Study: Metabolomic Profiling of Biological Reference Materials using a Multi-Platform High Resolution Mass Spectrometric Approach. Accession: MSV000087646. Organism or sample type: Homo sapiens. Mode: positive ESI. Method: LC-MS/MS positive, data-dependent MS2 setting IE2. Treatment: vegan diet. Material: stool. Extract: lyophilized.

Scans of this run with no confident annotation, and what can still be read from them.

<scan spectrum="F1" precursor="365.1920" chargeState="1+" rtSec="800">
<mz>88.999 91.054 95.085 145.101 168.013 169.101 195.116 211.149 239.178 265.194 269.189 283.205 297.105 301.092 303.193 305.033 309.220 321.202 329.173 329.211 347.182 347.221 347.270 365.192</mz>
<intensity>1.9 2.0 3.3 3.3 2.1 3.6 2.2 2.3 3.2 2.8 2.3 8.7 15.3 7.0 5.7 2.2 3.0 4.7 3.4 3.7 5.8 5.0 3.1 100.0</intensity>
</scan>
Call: Tentative composition C18H30NaO6+. A better scan would help confirm this.

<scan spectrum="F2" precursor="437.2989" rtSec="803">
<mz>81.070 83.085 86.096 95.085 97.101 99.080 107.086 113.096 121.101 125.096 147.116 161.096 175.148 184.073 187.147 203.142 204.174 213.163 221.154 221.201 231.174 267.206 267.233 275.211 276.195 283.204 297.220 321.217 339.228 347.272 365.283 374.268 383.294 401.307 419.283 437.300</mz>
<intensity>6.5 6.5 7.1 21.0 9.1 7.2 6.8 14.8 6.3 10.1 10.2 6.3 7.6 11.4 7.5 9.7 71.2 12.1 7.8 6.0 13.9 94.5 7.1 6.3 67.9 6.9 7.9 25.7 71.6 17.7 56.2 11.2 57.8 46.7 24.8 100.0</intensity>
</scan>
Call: Low-mass fragments fit 147.116 C11H15+, 125.096 C8H13O+, 121.101 C9H13+, 113.096 C7H13O+, 107.086 C8H11+, 99.080 C6H11O+, 97.101 C7H13+, 95.085 C7H11+, 86.096 C5H12N+, 83.085 C6H11+, 81.070 C6H9+.

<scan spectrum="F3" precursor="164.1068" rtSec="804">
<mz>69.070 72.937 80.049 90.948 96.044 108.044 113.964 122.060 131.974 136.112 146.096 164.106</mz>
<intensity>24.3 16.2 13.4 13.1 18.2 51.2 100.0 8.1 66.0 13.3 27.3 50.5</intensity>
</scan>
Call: Ion formula C10H14NO+; adduct and structure open. Possibly formed in the source.

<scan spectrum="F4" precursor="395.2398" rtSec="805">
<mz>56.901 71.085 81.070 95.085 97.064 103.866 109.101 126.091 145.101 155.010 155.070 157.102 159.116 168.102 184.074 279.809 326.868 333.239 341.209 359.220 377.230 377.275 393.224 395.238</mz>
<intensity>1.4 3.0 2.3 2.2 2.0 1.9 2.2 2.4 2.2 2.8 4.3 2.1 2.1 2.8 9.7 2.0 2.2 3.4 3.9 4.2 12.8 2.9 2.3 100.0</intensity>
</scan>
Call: Losses from the precursor: H2O to 377.230, 2 H2O to 359.220, 3 H2O to 341.209. Low-mass fragments fit 155.070 C8H11O3+, 145.101 C11H13+, 126.091 C7H12NO+, 109.101 C8H13+, 97.064 C6H9O+, 95.085 C7H11+, 81.070 C6H9+, 71.085 C5H11+.

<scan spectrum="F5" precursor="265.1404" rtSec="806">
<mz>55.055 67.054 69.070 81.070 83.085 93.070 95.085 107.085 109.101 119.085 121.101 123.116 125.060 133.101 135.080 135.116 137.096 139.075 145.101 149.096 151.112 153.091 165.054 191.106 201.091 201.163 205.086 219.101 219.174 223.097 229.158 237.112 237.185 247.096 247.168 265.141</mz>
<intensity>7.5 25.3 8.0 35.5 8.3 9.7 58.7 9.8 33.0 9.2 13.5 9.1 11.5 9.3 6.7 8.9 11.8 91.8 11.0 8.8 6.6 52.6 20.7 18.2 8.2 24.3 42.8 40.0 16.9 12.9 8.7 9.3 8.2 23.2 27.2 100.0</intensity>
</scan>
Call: Low-mass fragments fit 151.112 C10H15O+, 137.096 C9H13O+, 135.116 C10H15+, 125.060 C7H9O2+, 123.116 C9H15+, 121.101 C9H13+, 109.101 C8H13+, 107.085 C8H11+, 95.085 C7H11+, 93.070 C7H9+, 83.085 C6H11+, 81.070 C6H9+, 69.070 C5H9+, 67.054 C5H7+, 55.055 C4H7+.

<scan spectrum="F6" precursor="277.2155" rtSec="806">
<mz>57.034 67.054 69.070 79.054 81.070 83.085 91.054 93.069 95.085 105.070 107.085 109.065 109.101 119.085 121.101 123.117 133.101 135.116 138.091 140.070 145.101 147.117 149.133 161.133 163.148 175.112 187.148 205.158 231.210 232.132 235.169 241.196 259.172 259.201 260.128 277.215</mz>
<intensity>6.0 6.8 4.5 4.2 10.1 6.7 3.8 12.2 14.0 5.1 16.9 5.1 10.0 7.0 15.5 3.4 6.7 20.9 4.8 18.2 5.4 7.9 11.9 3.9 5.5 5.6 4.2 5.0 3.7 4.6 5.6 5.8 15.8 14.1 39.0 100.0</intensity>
<label>"C3H5O+" "C5H7+" "C5H9+" "C6H7+" "C6H9+" "C6H11+" "C7H7+" "C7H9+" "C7H11+" "C8H9+" "C8H11+" "C7H9O+" "C8H13+" "C9H11+" "C9H13+" "C9H15+" "C10H13+" "C10H15+" "" "" "C11H13+" "C11H15+" "C11H17+" "C12H17+" "C12H19+" "C12H15O+" "C14H19+ (C4H10O2 lost)" "C14H21O+ (C4H8O lost)" "C17H27+ (CH2O2 lost)" "" "C15H23O2+ (C3H6 lost)" "C18H25+ (2 H2O lost)" "" "" "" "C18H29O2+ (precursor)"</label>
</scan>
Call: Ion formula C18H29O2+; adduct and structure open.

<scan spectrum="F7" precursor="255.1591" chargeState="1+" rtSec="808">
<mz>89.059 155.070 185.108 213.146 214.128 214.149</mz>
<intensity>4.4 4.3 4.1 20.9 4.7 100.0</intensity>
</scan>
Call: Tentative composition C14H23O4+. A better scan would help confirm this. Much of the strong signal is not assigned to this ion.

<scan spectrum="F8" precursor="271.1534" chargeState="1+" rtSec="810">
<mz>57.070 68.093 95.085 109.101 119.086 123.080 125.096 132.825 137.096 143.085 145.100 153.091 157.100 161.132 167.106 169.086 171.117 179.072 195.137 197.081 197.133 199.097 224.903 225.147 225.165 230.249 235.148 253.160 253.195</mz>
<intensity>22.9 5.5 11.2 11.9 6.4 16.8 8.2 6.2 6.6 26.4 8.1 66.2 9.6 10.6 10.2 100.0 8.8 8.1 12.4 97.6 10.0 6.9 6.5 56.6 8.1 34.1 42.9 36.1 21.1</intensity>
<label>"C4H9+" "" "C7H11+" "C8H13+" "C9H11+" "C8H11O+" "C8H13O+" "" "C9H13O+" "C11H11+" "C11H13+" "C9H13O2+" "C12H13+" "C12H17+" "C10H15O2+" "C9H13O3+" "C13H15+" "" "C12H19O2+ (C2H4O3 lost)" "C10H13O4+ (C4H10O lost)" "" "C10H15O4+ (C4H8O lost)" "" "C13H21O3+ (CH2O2 lost)" "" "" "" "" ""</label>
</scan>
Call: Likely formula C14H22O5 ([M+H]+, ion C14H23O5+).

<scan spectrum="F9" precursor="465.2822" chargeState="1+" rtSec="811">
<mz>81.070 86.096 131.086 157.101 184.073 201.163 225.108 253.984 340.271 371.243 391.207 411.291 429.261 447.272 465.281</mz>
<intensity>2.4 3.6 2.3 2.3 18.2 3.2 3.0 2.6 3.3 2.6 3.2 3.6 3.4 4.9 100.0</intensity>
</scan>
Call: Losses from the precursor: H2O to 447.272, 2 H2O to 429.261. Low-mass fragments fit 157.101 C12H13+, 131.086 C10H11+, 86.096 C5H12N+, 81.070 C6H9+.

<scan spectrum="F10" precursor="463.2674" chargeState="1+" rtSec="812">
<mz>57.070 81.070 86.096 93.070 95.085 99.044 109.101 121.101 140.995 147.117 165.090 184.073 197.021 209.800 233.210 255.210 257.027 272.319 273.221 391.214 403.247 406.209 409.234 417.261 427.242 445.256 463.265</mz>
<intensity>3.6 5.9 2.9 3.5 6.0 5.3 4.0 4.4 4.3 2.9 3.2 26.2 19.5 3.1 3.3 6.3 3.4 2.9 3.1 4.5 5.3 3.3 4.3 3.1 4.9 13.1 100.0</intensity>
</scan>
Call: Losses from the precursor: H2O to 445.256, CH2O2 to 417.261, C2H4O2 to 403.247. Low-mass fragments fit 121.101 C9H13+, 109.101 C8H13+, 99.044 C5H7O2+, 95.085 C7H11+, 93.070 C7H9+, 86.096 C5H12N+, 81.070 C6H9+, 57.070 C4H9+. Formula candidates: C25H36N4NaO3+ (score 0.11, explains 87%).

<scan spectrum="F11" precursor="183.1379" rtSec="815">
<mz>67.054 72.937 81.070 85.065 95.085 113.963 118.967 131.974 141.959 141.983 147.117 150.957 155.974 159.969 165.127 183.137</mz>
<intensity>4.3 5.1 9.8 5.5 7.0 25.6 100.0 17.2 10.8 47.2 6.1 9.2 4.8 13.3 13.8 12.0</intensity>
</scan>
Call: Likely formula C11H18O2 ([M+H]+, ion C11H19O2+). Much of the strong signal is not assigned to this ion.

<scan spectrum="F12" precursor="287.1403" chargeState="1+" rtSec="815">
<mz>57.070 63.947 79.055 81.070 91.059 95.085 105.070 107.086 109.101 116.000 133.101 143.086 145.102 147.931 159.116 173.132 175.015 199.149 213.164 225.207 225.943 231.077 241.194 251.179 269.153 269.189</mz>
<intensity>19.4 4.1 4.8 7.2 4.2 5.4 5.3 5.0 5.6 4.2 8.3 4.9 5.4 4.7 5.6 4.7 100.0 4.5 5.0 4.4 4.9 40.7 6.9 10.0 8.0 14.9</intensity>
<label>"C4H9+" "" "C6H7+" "C6H9+" "" "C7H11+" "C8H9+" "C8H11+" "C8H13+" "" "C10H13+" "C11H11+" "C11H13+" "" "C12H15+" "C13H17+" "C6H8O4P+" "" "" "" "" "C10H16O4P+ (C4H8 lost)" "" "" "" ""</label>
</scan>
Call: Likely formula C14H23O4P ([M+H]+, ion C14H24O4P+). A better scan would help confirm this.
Possible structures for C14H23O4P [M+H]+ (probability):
- (2,4-ditert-butylphenyl) dihydrogen phosphate, CC(C)(C)c1ccc(OP(=O)(O)O)c(C(C)(C)C)c1 (0.30)
- (3,5-ditert-butylphenyl) dihydrogen phosphate, CC(C)(C)c1cc(OP(=O)(O)O)cc(C(C)(C)C)c1 (0.16)
- not listed (0.54)

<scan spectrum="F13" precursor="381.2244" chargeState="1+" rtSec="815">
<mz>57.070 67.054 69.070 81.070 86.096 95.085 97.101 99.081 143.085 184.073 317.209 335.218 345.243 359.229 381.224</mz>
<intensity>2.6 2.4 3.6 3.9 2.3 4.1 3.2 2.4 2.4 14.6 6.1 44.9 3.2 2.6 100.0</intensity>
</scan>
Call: Losses from the precursor: CH2O2 + H2O to 317.209. Low-mass fragments fit 99.081 C6H11O+, 97.101 C7H13+, 95.085 C7H11+, 86.096 C5H12N+, 81.070 C6H9+, 69.070 C5H9+, 67.054 C5H7+, 57.070 C4H9+. Formula candidates: C19H34NaO6+ (score 0.35, explains 80%).

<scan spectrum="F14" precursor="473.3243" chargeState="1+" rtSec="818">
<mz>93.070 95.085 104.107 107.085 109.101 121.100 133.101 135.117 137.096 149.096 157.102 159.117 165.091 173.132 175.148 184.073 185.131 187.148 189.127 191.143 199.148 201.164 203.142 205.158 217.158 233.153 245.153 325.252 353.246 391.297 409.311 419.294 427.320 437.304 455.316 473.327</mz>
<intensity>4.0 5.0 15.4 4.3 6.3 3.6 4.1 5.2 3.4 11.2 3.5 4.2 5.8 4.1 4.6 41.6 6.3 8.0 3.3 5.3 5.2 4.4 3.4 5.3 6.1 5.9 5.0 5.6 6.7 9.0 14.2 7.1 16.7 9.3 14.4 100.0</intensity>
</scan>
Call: Losses from the precursor: 2 H2O to 437.304, CH2O2 to 427.320, 3 H2O to 419.294. Low-mass fragments fit 173.132 C13H17+, 165.091 C10H13O2+, 159.117 C12H15+, 149.096 C10H13O+, 137.096 C9H13O+, 135.117 C10H15+, 133.101 C10H13+, 109.101 C8H13+, 107.085 C8H11+, 104.107 C5H14NO+, 95.085 C7H11+, 93.070 C7H9+.

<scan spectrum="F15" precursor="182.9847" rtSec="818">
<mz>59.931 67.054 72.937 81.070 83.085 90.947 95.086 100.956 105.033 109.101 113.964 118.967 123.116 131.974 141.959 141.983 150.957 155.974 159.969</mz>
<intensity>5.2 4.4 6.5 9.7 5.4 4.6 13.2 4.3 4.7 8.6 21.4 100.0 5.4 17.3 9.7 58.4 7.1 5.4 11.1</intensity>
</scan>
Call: Reads as inorganic or metal-containing ion.

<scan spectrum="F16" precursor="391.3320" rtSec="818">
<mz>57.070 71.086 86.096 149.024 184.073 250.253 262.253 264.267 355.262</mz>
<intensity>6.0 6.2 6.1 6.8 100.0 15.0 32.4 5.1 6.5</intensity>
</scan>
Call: Low-mass fragments fit 86.096 C5H12N+, 71.086 C5H11+, 57.070 C4H9+.
